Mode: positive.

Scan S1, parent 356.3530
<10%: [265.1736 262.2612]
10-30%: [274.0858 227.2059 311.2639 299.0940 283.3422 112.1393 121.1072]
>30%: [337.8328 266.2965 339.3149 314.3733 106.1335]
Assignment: Composition C22H46NO2+; not identified further. Observed at 26.7 min.

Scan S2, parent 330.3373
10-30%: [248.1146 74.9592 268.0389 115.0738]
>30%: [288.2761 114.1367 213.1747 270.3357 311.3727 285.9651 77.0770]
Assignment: Tentative composition C20H44NO2+. Much of the strong signal is not assigned to this ion. Observed at 26.7 min.

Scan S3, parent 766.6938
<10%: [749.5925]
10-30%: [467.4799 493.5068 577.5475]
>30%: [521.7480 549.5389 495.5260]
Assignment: Composition C47H92NO6+; not identified further. This scan alone may not settle the call. Much of the strong signal is not assigned to this ion. Observed at 26.7 min.

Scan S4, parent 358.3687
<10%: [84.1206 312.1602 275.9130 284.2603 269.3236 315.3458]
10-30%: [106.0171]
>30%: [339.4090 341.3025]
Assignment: Tentative composition C22H48NO2+. This scan alone may not settle the call. Observed at 26.8 min.

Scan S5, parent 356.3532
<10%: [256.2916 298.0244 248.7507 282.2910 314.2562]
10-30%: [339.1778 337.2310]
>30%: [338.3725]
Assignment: Composition C22H46NO2+; not identified further. Much of the strong signal is not assigned to this ion. Observed at 26.8 min.

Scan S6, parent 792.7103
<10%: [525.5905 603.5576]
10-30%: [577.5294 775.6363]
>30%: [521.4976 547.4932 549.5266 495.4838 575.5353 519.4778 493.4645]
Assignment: Tentative composition C49H94NO6+. Observed at 26.9 min.

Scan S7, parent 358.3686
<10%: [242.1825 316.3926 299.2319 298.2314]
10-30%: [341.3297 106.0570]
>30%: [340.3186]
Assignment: Tentative composition C22H48NO2+. Observed at 26.9 min.

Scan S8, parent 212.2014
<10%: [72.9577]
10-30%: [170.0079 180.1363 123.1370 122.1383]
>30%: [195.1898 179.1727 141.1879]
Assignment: Tentative composition C13H26NO+. Much of the strong signal is not assigned to this ion. Observed at 26.9 min.

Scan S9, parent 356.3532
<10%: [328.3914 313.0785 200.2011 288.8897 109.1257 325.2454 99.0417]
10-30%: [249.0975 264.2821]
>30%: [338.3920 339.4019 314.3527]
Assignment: Composition C22H46NO2+; not identified further. Much of the strong signal is not assigned to this ion. Observed at 27.0 min.

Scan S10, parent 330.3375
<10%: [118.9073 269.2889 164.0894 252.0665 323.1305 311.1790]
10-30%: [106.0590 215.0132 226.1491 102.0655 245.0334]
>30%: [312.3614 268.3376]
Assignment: Tentative composition C20H44NO2+. Much of the strong signal is not assigned to this ion. Observed at 27.0 min.

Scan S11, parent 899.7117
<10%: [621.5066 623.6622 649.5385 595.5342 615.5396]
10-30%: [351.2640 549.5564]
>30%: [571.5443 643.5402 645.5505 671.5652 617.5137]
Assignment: Tentative composition C57H96NaO6+. Observed at 27.1 min.
Peak assignments: 571.5443: C37H72NaO2+; 621.5066: C36H70NaO6+; 649.5385: C38H74NaO6+; 671.5652: C43H75O5+

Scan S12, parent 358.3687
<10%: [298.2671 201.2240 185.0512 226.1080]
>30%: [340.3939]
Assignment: Tentative composition C22H48NO2+. Much of the strong signal is not assigned to this ion. Observed at 27.1 min.

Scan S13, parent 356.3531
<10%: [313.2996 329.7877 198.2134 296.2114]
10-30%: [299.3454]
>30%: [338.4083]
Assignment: Composition C22H46NO2+; not identified further. Much of the strong signal is not assigned to this ion. Observed at 27.1 min.

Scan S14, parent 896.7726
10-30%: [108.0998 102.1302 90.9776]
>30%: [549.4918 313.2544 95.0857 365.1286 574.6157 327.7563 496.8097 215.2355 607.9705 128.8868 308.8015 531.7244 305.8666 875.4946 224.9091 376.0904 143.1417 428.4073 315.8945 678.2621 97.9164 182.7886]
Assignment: Composition C57H102NO6+; not identified further. Observed at 27.2 min.

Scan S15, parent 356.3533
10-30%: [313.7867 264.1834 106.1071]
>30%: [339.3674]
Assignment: Composition C22H46NO2+; not identified further. Observed at 27.3 min.

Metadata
Species: Homo sapiens
MS platform: LTQ Orbitrap Velos
Treatment: viral protein orf9c plasmid
Time: 48 h
Strain: HEK293T
Material: cells
Study: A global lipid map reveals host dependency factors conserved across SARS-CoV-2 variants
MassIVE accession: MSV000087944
